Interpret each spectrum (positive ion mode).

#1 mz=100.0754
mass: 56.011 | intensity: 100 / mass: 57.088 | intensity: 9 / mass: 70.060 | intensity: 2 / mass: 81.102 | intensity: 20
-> Tentative composition C5H10NO+. Some main peaks are unassigned, so the spectrum may be mixed. Retention 510 s.

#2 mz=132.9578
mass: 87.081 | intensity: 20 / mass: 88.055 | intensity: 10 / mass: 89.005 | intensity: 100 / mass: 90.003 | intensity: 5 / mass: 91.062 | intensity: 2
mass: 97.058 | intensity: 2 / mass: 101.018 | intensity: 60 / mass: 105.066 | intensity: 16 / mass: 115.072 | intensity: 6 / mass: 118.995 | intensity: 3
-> Reads as inorganic or metal-containing ion. This scan alone may not settle the call. Retention 508 s.

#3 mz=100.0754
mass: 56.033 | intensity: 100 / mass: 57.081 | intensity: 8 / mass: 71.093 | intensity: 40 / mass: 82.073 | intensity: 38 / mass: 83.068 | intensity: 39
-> Tentative composition C5H10NO+. This scan alone may not settle the call. Some main peaks are unassigned, so the spectrum may be mixed. Retention 511 s.

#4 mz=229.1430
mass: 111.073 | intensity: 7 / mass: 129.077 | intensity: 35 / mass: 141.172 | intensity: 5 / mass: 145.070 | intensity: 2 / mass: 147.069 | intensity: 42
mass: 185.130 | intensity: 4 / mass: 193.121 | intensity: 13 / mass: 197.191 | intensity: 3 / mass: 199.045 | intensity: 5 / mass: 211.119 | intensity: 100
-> The ion is C12H21O4+. This scan alone may not settle the call. Some main peaks are unassigned, so the spectrum may be mixed. Retention 504 s.

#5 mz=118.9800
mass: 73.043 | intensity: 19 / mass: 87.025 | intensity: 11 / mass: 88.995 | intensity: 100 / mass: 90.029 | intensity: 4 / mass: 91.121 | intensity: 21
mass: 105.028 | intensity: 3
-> Reads as inorganic or metal-containing ion. This scan alone may not settle the call. Retention 513 s.

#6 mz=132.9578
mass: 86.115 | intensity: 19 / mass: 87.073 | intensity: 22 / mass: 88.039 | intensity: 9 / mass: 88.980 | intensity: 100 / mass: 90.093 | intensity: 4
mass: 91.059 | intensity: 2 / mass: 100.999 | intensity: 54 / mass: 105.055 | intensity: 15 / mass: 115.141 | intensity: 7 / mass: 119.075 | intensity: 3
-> Reads as inorganic or metal-containing ion. This scan alone may not settle the call. Retention 507 s.

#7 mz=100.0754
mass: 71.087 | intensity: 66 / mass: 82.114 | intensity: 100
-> Tentative composition C5H10NO+. Some main peaks are unassigned, so the spectrum may be mixed. Retention 513 s.

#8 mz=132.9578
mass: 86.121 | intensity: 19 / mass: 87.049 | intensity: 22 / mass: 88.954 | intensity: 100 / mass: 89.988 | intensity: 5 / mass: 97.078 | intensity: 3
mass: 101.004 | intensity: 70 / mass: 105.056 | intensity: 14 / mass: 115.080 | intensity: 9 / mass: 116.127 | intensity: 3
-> Reads as inorganic or metal-containing ion. This scan alone may not settle the call. Retention 513 s.

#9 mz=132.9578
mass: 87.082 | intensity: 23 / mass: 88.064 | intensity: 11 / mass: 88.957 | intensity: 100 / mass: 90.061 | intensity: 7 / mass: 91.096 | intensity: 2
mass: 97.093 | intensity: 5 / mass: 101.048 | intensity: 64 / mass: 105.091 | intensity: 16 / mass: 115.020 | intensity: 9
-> Reads as inorganic or metal-containing ion. This scan alone may not settle the call. Retention 510 s.

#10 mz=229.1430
mass: 83.111 | intensity: 5 / mass: 111.097 | intensity: 6 / mass: 129.108 | intensity: 39 / mass: 141.119 | intensity: 4 / mass: 145.044 | intensity: 3
mass: 147.068 | intensity: 45 / mass: 183.155 | intensity: 2 / mass: 185.087 | intensity: 4 / mass: 193.136 | intensity: 12 / mass: 197.060 | intensity: 3
mass: 198.972 | intensity: 5 / mass: 211.134 | intensity: 100 | id: C12H19O3+ (loss of H2O) / mass: 212.110 | intensity: 2
-> Tentative composition C12H21O4+. This scan alone may not settle the call. Retention 506 s.

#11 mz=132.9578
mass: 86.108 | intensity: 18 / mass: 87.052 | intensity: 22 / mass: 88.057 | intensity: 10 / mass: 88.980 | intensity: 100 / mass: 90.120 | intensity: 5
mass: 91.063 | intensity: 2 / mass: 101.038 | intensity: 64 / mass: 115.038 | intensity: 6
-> Reads as inorganic or metal-containing ion. This scan alone may not settle the call. Retention 512 s.

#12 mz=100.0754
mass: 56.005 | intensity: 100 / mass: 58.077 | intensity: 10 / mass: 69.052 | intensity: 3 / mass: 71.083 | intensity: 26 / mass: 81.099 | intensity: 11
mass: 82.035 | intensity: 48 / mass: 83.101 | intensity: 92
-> Tentative composition C5H10NO+. Some main peaks are unassigned, so the spectrum may be mixed. Retention 515 s.

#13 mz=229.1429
mass: 83.104 | intensity: 5 / mass: 111.070 | intensity: 7 / mass: 129.082 | intensity: 37 / mass: 141.107 | intensity: 5 / mass: 145.031 | intensity: 4
mass: 147.052 | intensity: 47 / mass: 173.176 | intensity: 2 / mass: 185.081 | intensity: 5 | id: C9H13O4+ (loss of C3H8) / mass: 193.080 | intensity: 13 / mass: 197.064 | intensity: 3
mass: 199.064 | intensity: 8 / mass: 211.132 | intensity: 100 | id: C12H19O3+ (loss of H2O)
-> Tentative composition C12H21O4+. This scan alone may not settle the call. Retention 514 s.

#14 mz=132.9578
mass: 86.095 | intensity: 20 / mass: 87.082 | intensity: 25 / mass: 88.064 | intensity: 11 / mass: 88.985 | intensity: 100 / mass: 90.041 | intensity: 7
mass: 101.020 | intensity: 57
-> Reads as inorganic or metal-containing ion. This scan alone may not settle the call. Retention 506 s.

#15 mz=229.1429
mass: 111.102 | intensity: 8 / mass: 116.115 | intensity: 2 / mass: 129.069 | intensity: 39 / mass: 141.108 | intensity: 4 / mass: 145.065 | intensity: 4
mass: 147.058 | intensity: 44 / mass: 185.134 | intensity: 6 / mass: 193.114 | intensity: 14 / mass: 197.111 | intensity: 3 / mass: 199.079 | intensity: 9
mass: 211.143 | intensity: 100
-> Tentative composition C12H21O4+. This scan alone may not settle the call. Some main peaks are unassigned, so the spectrum may be mixed. Retention 512 s.

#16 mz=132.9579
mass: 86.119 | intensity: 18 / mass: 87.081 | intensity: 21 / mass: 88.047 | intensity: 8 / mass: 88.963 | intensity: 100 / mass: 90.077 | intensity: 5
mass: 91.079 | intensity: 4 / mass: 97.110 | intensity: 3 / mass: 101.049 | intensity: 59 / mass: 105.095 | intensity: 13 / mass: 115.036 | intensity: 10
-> Reads as inorganic or metal-containing ion. This scan alone may not settle the call. Retention 505 s.

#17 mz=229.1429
mass: 111.098 | intensity: 8 / mass: 129.077 | intensity: 37 / mass: 141.098 | intensity: 6 / mass: 145.038 | intensity: 4 / mass: 147.094 | intensity: 45
mass: 185.148 | intensity: 4 / mass: 193.104 | intensity: 12 / mass: 197.081 | intensity: 4 / mass: 199.070 | intensity: 8 / mass: 211.133 | intensity: 100 | id: C12H19O3+ (loss of H2O)
-> Tentative composition C12H21O4+. This scan alone may not settle the call. Retention 511 s.

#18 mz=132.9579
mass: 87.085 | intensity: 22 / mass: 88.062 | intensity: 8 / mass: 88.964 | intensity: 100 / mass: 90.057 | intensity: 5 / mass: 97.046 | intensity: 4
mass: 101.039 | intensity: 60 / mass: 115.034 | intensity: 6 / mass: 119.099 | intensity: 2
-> Reads as inorganic or metal-containing ion. This scan alone may not settle the call. Retention 511 s.

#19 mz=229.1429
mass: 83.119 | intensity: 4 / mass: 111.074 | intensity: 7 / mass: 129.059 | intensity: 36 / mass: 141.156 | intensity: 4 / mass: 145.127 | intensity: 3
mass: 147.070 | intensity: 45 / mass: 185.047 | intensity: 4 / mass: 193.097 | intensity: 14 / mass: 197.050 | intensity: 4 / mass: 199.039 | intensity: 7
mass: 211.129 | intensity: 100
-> Tentative composition C12H21O4+. This scan alone may not settle the call. Retention 508 s.

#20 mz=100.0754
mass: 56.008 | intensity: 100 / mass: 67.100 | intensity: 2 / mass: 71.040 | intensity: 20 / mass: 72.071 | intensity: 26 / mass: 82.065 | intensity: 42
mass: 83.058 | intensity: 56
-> Tentative composition C5H10NO+. Some main peaks are unassigned, so the spectrum may be mixed. Retention 512 s.

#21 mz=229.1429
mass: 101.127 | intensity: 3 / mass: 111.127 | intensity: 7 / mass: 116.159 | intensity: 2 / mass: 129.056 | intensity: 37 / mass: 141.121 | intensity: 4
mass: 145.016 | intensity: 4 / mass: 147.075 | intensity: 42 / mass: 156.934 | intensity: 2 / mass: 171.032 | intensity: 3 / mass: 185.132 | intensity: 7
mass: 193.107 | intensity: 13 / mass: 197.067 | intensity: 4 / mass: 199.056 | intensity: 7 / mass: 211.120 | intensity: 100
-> Tentative composition C12H21O4+. This scan alone may not settle the call. Some main peaks are unassigned, so the spectrum may be mixed. Retention 515 s.

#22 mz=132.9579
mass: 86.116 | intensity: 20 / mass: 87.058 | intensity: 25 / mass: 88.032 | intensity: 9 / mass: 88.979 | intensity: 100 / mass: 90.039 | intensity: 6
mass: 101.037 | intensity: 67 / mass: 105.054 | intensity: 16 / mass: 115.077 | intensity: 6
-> Reads as inorganic or metal-containing ion. This scan alone may not settle the call. Retention 514 s.

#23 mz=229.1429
mass: 83.107 | intensity: 4 / mass: 101.092 | intensity: 2 / mass: 111.100 | intensity: 6 / mass: 129.065 | intensity: 41 / mass: 145.095 | intensity: 3
mass: 147.049 | intensity: 43 / mass: 183.139 | intensity: 2 / mass: 185.064 | intensity: 3 / mass: 193.113 | intensity: 12 / mass: 197.007 | intensity: 3
mass: 199.089 | intensity: 5 / mass: 211.134 | intensity: 100 | id: C12H19O3+ (loss of H2O)
-> Tentative composition C12H21O4+. This scan alone may not settle the call. Retention 505 s.

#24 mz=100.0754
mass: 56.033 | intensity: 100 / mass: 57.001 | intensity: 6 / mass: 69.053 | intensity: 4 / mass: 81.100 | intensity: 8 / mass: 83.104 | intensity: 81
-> Tentative composition C5H10NO+. Some main peaks are unassigned, so the spectrum may be mixed. Retention 514 s.

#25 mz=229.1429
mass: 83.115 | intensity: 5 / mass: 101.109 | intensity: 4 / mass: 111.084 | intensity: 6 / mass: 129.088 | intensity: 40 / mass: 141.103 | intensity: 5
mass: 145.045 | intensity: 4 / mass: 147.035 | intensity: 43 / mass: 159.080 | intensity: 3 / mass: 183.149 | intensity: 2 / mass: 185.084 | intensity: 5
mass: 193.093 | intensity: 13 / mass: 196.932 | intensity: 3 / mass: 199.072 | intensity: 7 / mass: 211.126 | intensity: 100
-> Tentative composition C12H21O4+. This scan alone may not settle the call. Some main peaks are unassigned, so the spectrum may be mixed. Retention 510 s.

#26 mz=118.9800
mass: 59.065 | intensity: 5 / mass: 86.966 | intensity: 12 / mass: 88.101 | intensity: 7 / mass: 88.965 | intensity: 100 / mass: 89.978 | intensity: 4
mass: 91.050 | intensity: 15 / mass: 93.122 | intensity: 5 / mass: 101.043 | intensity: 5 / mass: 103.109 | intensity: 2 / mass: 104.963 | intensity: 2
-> Reads as inorganic or metal-containing ion. This scan alone may not settle the call. Retention 514 s.

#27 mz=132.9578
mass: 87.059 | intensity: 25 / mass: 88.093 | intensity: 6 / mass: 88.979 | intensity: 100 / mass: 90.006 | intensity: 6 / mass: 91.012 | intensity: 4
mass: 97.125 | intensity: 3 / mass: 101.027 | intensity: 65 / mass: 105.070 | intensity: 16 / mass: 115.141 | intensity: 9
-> Reads as inorganic or metal-containing ion. This scan alone may not settle the call. Retention 509 s.

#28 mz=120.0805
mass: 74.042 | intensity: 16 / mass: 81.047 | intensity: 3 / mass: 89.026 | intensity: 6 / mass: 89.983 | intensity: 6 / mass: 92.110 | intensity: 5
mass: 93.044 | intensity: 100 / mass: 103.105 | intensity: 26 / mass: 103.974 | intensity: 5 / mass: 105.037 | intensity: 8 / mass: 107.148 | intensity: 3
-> Tentative composition C8H10N+. This scan alone may not settle the call. Some main peaks are unassigned, so the spectrum may be mixed. Retention 504 s.

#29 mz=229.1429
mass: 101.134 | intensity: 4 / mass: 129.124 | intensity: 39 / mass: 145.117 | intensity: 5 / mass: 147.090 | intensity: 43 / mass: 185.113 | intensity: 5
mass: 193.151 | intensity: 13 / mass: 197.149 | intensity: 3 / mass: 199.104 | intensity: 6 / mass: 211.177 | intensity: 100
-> The ion is C12H21O4+. This scan alone may not settle the call. Some main peaks are unassigned, so the spectrum may be mixed. Retention 507 s.

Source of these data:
Acquired on: LTQ Orbitrap Velos (Thermo Scientific)
Run type: pooled QC
Dataset: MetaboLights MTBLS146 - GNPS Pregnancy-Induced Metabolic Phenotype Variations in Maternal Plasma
Tags: Homo sapiens
